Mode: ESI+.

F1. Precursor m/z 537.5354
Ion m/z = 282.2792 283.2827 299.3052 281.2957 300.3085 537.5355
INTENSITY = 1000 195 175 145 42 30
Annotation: [M+H]+ of C34H68N2O2; a weak lead is N-[2-(hexadecanoylamino)ethyl]hexadecanamide, CCCCCCCCCCCCCCCC(=O)NCCNC(=O)CCCCCCCCCCCCCCC or something close to it. Class: Fatty Acyls. tR 684 s.
Peak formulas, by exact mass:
- 537.5355: precursor
- 299.3052: C18H39N2O+
- 282.2792: C18H36NO+
Candidates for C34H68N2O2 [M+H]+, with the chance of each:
- N-[2-(hexadecanoylamino)ethyl]hexadecanamide, CCCCCCCCCCCCCCCC(=O)NCCNC(=O)CCCCCCCCCCCCCCC (0.68)
- not listed (0.32)

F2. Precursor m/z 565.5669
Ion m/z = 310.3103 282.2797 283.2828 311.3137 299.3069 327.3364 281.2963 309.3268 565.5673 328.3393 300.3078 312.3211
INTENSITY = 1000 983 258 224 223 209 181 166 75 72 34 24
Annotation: [M+H]+ of C36H72N2O2; probably N-[2-(hexadecanoylamino)ethyl]octadecanamide, CCCCCCCCCCCCCCCCCC(=O)NCCNC(=O)CCCCCCCCCCCCCCC or a near isomer. tR 576 s.

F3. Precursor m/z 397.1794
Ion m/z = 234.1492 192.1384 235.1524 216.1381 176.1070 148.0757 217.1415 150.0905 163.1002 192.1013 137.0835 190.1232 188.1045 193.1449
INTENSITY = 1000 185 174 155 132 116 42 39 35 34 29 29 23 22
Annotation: Ion formula probably C19H29N2O5S+. tR 219 s.
Peak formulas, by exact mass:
- 234.1492: C14H20NO2+
- 216.1381: C14H18NO+
- 192.1384: C12H18NO+
- 176.1070: C11H14NO+
- 148.0757: C9H10NO+

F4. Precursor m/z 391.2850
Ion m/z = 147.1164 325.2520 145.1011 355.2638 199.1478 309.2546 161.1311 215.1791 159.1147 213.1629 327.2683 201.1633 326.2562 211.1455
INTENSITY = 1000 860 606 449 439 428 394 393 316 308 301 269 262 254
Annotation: [M+H]+ of C24H38O4; best candidate, uncertain: 12-Ketolithocholic acid, CC(CCC(=O)O)C1CCC2C3CCC4CC(O)CCC4(C)C3CC(=O)C12C. Class: Steroids and steroid derivatives. tR 343 s.
Peak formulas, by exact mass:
- 327.2683: C23H35O+
- 325.2520: C23H33O+
- 215.1791: C16H23+
- 213.1629: C16H21+
- 201.1633: C15H21+
- 199.1478: C15H19+
- 161.1311: C12H17+
- 147.1164: C11H15+
- 145.1011: C11H13+
Candidates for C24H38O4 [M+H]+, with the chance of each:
- 12-Ketolithocholic acid, CC(CCC(=O)O)C1CCC2C3CCC4CC(O)CCC4(C)C3CC(=O)C12C (0.51)
- 7beta-Hydroxy-12-oxo-5beta-cholan-24-oic Acid, CC(CCC(=O)O)C1CCC2C3C(O)CC4CCCCC4(C)C3CC(=O)C12C (0.04)
- not listed (0.45)

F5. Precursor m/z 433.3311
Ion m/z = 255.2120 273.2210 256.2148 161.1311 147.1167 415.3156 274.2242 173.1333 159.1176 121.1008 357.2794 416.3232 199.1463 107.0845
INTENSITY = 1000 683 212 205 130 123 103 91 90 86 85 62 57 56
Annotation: Ion formula probably C27H45O4+. The call may need more than this one scan. tR 426 s.

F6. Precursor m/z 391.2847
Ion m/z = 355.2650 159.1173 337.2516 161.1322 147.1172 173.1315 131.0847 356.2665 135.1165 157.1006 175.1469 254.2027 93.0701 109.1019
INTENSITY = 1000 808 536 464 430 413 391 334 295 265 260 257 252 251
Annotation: Likely formula C24H38O4 ([M+H]+, ion C24H39O4+). Class: Steroids and steroid derivatives. tR 291 s.
Peak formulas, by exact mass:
- 337.2516: C24H33O+
- 254.2027: C19H26+•
- 175.1469: C13H19+
- 173.1315: C13H17+
- 161.1322: C12H17+
- 159.1173: C12H15+
- 157.1006: C12H13+
- 147.1172: C11H15+
- 135.1165: C10H15+
- 131.0847: C10H11+
- 93.0701: C7H9+
Candidates, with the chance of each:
- CC(CCC(=O)O)C1CCC2C3CC(=O)C4CC(O)CCC4(C)C3CCC12C as [M+H]+ (0.16)
- 3beta,7beta-Dihydroxychol-5-en-24-oic Acid, CC(CCC(=O)O)C1CCC2C3C(O)C=C4CC(O)CCC4(C)C3CCC12C as [M+H]+ (0.06)
- Muricholic acid, CC(CCC(=O)O)C1CCC2C3C(O)C(O)C4CC(O)CCC4(C)C3CCC12C as [M+H-H2O]+ (0.04)
- 12alpha-hydroxy-3-oxo-5beta-cholan-24-oate, CC(CCC(=O)O)C1CCC2C3CCC4CC(=O)CCC4(C)C3CC(O)C12C as [M+H]+ (0.04)
- not listed (0.70)

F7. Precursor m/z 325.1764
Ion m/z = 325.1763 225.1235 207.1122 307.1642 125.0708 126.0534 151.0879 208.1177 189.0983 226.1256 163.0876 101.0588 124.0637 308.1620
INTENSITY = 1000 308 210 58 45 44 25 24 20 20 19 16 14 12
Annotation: Likely formula C16H24N2O5 ([M+H]+, ion C16H25N2O5+). A better scan would help confirm this. tR 163 s.
Peak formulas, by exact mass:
- 325.1763: precursor
- 307.1642: C16H23N2O4+
- 225.1235: C11H17N2O3+
- 207.1122: C11H15N2O2+
- 125.0708: C6H9N2O+
- 101.0588: C5H9O2+
Candidates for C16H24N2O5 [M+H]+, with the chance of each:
- Z-DAP(BOC)-OL, CC(C)(C)OC(=O)NCC(CO)NC(=O)OCc1ccccc1 (0.09)
- CC(C)(C)OC(=O)NC(CO)CNC(=O)OCc1ccccc1 (0.06)
- not listed (0.85)

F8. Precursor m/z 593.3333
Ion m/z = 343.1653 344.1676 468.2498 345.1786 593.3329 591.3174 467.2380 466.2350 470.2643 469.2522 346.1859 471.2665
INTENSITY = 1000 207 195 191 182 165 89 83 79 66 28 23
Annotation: Likely formula C33H44N4O6 ([M+H]+, ion C33H45N4O6+). Class: Tetrapyrroles and derivatives. tR 245 s.
Peak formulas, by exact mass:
- 593.3329: precursor
- 470.2643: C26H36N3O5+
- 466.2350: C31H32NO3+
- 345.1786: C19H25N2O4+
- 343.1653: C19H23N2O4+
Candidates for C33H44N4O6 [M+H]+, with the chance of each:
- CCC1=C(C)C(=O)NC1CC1=NC(=Cc2[nH]c(CC3NC(=O)C(CC)C3C)c(C)c2CCC(=O)O)C(CCC(=O)O)=C1C (in silico) (0.12)
- CCC=C(C)C(Cc1[nH]c(C=C2N=C(CC3NC(=O)C(C)=C3CC)C(C)=C2CCC(=O)O)c(CCC(=O)O)c1C)NC=O (0.04)
- not listed (0.84)

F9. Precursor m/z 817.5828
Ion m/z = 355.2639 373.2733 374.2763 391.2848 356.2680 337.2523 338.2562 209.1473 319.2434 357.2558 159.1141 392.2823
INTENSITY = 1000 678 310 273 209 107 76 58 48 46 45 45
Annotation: The ion is C48H81O10+. tR 298 s.

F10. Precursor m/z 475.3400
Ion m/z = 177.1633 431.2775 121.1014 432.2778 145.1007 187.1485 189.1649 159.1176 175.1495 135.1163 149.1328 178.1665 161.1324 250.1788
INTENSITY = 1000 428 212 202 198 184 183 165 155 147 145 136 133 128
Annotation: Ion formula probably C27H48NaO5+. tR 296 s.
Peak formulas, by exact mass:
- 431.2775: C24H40NaO5+
- 187.1485: C14H19+
- 177.1633: C13H21+
- 161.1324: C12H17+
- 149.1328: C11H17+
- 145.1007: C11H13+
- 135.1163: C10H15+
- 121.1014: C9H13+

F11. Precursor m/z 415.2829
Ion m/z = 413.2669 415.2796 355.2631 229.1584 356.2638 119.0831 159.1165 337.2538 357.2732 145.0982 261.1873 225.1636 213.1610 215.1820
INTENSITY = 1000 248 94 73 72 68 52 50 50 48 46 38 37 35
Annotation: The ion is C24H40NaO4+. tR 362 s.

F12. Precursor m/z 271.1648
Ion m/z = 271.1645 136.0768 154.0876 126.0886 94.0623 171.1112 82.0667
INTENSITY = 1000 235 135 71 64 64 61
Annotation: Ion formula probably C13H23N2O4+. A better scan would help confirm this. tR 124 s.

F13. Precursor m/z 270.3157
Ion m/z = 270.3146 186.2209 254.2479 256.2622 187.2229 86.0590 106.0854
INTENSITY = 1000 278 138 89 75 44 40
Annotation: The ion is C18H40N+. tR 731 s.

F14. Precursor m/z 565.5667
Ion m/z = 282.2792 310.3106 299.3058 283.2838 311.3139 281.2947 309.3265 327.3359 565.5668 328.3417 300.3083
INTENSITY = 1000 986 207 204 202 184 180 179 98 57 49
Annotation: [M+H]+ of C36H72N2O2; probably N-[2-(hexadecanoylamino)ethyl]octadecanamide, CCCCCCCCCCCCCCCCCC(=O)NCCNC(=O)CCCCCCCCCCCCCCC or a near isomer. Class: Fatty Acyls. tR 581 s.
Peak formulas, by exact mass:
- 565.5668: precursor
- 327.3359: C20H43N2O+
- 310.3106: C20H40NO+
- 309.3265: C20H41N2+
- 299.3058: C18H39N2O+
- 282.2792: C18H36NO+
- 281.2947: C18H37N2+
Candidates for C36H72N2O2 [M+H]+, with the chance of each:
- N-[2-(hexadecanoylamino)ethyl]octadecanamide, CCCCCCCCCCCCCCCCCC(=O)NCCNC(=O)CCCCCCCCCCCCCCC (0.73)
- not listed (0.27)

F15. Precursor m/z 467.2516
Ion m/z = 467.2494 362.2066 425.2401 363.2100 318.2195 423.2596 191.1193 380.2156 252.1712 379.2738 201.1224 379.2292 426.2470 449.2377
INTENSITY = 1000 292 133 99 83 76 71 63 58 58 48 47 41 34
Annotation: Ion formula probably C22H35N4O7+. tR 152 s.
Peak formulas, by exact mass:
- 467.2494: precursor
- 449.2377: C22H33N4O6+
- 426.2470: C20H34N4O6+•
- 423.2596: C21H35N4O5+
- 380.2156: C19H30N3O5+
- 362.2066: C19H28N3O4+
- 252.1712: C15H24O3+•
- 201.1224: C9H17N2O3+
Candidates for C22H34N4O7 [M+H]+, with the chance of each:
- CC(=O)NC(CCCCN=c1ccn(CCCCC(NC(C)=O)C(=O)O)c(C)c1O)C(=O)O (0.23)
- not listed (0.77)

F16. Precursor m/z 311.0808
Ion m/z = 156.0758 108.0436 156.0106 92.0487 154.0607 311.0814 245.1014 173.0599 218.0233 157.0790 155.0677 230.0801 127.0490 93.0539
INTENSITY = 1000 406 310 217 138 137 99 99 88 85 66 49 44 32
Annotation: [M+H]+ of C12H14N4O4S, probably Sulfadimethoxine, COc1cc(NS(=O)(=O)c2ccc(N)cc2)nc(OC)n1. Class: Benzene and substituted derivatives. tR 235 s.
Peak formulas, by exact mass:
- 311.0814: precursor
- 218.0233: C6H8N3O4S+
- 156.0758: C6H10N3O2+
- 156.0106: C6H6NO2S+
- 154.0607: C6H8N3O2+
- 127.0490: C5H7N2O2+
- 108.0436: C6H6NO+
- 92.0487: C6H6N+
Candidates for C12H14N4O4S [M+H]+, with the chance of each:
- Sulfadimethoxine, COc1cc(NS(=O)(=O)c2ccc(N)cc2)nc(OC)n1 (0.79)
- sulphamoprine, COc1cc(OC)nc(NS(=O)(=O)c2ccc(N)cc2)n1 (0.09)
- Sulfadoxine, COc1ncnc(NS(=O)(=O)c2ccc(N)cc2)c1OC (0.05)
- not listed (0.07)

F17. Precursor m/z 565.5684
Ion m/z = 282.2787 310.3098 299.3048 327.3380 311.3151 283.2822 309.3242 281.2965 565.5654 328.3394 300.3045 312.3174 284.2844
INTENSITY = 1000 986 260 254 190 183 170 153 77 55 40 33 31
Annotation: Ion formula probably C36H73N2O2+. The call may need more than this one scan. tR 574 s.
Peak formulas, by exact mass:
- 565.5654: precursor
- 310.3098: C20H40NO+
- 299.3048: C18H39N2O+
- 282.2787: C18H36NO+
Candidates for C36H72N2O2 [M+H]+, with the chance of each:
- N-[2-(hexadecanoylamino)ethyl]octadecanamide, CCCCCCCCCCCCCCCCCC(=O)NCCNC(=O)CCCCCCCCCCCCCCC (0.11)
- CCCCCCCCCCCCCCCC(=O)NCCN(CC)C(=O)CCCCCCCCCCCCCCC (in silico) (0.05)
- not listed (0.84)

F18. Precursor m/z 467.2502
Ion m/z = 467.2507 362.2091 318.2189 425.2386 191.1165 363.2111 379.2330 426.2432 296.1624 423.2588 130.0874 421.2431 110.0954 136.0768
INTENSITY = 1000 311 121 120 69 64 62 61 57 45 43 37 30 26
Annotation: Ion formula probably C22H35N4O7+. tR 150 s.
Peak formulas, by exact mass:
- 467.2507: precursor
- 425.2386: C20H33N4O6+
- 423.2588: C21H35N4O5+
- 421.2431: C21H33N4O5+
- 379.2330: C19H31N4O4+
- 318.2189: C20H30O3+•
- 191.1165: C11H15N2O+
- 110.0954: C7H12N+
Candidates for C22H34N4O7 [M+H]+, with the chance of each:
- CC(=O)NC(CCCCN=c1ccn(CCCCC(NC(C)=O)C(=O)O)c(C)c1O)C(=O)O (0.23)
- not listed (0.77)

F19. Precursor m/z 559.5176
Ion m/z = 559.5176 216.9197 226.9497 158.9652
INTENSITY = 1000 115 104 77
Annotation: Reads as inorganic or metal-containing ion. tR 716 s.

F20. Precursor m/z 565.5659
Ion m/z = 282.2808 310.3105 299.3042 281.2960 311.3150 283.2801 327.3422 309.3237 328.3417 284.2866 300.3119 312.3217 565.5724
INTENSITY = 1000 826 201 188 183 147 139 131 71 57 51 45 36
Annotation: Ion formula probably C36H73N2O2+. The call may need more than this one scan. tR 571 s.

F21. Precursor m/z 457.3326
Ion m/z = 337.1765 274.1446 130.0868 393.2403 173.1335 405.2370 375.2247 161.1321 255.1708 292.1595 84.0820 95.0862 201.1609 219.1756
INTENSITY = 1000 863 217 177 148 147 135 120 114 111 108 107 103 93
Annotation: Low-mass fragments fit 161.1321 C12H17+. tR 298 s.

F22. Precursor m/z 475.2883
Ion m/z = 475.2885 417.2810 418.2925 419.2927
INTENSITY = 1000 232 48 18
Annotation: Likely formula C22H44O9 ([M+Na]+, ion C22H44NaO9+). A better scan would help confirm this. tR 353 s.
Peak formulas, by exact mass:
- 475.2885: precursor
- 417.2810: C20H42NaO7+
Candidates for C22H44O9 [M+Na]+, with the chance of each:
- CCCCCCCCOCCOCCOCCOCCOCCOCCOCC(=O)O (0.33)
- not listed (0.67)

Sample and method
Species: Mus musculus
Mass spectrometer: maXis
Extract: 50% methanol
Genotype: TH-Cre
Treatment: control (no stimulation)
Method: C18 UHPLC maXis positive
Latitude and longitude as deposited: 34.15 N, 118.14 W
Material: fecal pellet
Time: post-injection day 5
Study: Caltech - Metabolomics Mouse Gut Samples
Keywords: mouse, fecal, cecum
